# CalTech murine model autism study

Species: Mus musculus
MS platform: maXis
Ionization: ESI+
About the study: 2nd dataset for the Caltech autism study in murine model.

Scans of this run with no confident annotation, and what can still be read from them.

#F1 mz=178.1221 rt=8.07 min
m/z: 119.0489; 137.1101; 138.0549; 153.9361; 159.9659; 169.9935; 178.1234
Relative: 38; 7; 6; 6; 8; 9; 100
annotation: C8H7O+ (loss of C3H9N); -; -; -; -; -; precursor
Interpretation: Best ion formula, uncertain: C11H16NO+.

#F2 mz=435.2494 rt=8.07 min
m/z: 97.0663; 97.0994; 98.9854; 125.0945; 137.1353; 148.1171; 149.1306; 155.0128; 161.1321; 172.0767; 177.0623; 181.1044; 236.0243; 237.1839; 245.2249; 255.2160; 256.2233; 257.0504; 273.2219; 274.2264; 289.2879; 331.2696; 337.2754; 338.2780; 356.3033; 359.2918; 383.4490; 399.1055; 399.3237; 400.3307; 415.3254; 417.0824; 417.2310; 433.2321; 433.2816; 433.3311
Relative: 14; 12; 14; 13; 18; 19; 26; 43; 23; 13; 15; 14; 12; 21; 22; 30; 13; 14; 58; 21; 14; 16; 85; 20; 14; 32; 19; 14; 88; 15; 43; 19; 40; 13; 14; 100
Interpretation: Best ion formula, uncertain: C21H40O7P+. This scan alone may not settle the call. Much of the strong signal is not assigned to this ion.

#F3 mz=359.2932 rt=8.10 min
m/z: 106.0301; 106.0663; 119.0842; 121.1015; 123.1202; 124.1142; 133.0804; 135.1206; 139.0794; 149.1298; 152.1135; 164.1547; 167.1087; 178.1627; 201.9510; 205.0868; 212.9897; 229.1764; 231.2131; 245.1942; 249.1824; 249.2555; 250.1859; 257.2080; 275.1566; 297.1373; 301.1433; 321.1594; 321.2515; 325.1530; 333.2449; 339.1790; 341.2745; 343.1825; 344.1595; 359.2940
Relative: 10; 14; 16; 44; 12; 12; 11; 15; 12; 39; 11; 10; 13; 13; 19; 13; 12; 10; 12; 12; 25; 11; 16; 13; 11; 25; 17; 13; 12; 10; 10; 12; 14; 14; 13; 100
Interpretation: The ion is C24H39O2+. This scan alone may not settle the call. Much of the strong signal is not assigned to this ion.

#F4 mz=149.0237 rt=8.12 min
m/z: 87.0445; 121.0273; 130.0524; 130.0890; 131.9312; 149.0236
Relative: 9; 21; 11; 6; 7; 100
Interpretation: The ion is C8H5O3+. Possibly formed in the source.

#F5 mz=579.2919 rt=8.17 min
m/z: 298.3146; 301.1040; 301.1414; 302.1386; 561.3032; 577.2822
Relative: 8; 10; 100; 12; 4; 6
annotation: -; C15H18NaO5+; C16H22NaO4+; -; -; -
Interpretation: Best ion formula, uncertain: C32H44NaO8+.

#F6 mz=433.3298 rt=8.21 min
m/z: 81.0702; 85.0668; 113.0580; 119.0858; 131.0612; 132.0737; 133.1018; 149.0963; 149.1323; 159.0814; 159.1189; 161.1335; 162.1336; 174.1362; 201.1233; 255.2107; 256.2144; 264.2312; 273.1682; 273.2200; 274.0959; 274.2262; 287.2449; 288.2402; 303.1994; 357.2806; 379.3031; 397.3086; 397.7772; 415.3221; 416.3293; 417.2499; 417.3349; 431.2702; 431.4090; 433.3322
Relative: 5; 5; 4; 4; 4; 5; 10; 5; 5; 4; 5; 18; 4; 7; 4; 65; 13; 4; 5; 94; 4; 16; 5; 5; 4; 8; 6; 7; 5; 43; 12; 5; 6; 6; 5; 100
annotation: C6H9+; -; -; C9H11+; -; -; C10H13+; C10H13O+; C11H17+; -; -; -; -; -; -; C19H27+; -; -; -; C19H29O+; -; -; -; -; -; -; -; C27H41O2+ (loss of 2 H2O); -; -; C27H44O3+•; -; -; -; -; precursor
Interpretation: The ion is C27H45O4+. This scan alone may not settle the call.
Chance of each structure for C27H44O4 [M+H]+: CC1COC(C2(O)OC3CC4C5CCC6CC(O)CCC6(C)C5CCC4(C)C3C2C)C1: 0.18; Barbourgenin, CC1C2C(CC3C4CCC5CC(O)CCC5(C)C4CCC32C)OC12CCC(CO)CO2: 0.09; CC1COC2(OC3CC4C5CCC6CC(O)CCC6(C)C5CCC4(C)C3C2C)C1CO: 0.07; CC1COC2(OC3CC4C5CCC6CC(O)CCC6(C)C5CCC4(C)C3C2C)C(O)C1: 0.04; other: 0.62

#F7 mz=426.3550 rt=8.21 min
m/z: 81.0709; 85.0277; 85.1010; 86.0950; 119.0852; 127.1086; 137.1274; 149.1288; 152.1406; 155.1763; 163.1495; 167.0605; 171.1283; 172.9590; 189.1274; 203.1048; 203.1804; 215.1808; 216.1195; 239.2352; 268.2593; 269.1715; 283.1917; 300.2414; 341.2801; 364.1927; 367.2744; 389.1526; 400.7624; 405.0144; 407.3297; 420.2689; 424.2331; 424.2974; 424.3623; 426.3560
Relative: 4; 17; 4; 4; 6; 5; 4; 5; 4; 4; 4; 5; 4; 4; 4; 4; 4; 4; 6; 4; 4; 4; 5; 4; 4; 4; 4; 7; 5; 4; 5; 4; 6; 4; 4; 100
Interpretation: Small ions: 149.1288 C6H17N2O2+, 119.0852 C9H11+, 85.1010 C6H13+, 85.0277 C4H5O2+.

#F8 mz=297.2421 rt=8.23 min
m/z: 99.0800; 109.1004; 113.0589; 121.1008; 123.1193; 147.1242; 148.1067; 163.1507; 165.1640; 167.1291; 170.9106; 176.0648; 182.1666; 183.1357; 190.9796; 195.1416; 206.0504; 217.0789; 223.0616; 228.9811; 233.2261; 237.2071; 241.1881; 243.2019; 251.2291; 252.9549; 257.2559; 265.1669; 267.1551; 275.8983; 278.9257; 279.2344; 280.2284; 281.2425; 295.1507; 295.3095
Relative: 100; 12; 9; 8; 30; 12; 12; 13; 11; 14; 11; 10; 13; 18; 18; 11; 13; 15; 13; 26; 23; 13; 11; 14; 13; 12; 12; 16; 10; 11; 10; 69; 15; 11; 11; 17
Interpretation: The ion is C18H33O3+. Much of the strong signal is not assigned to this ion.
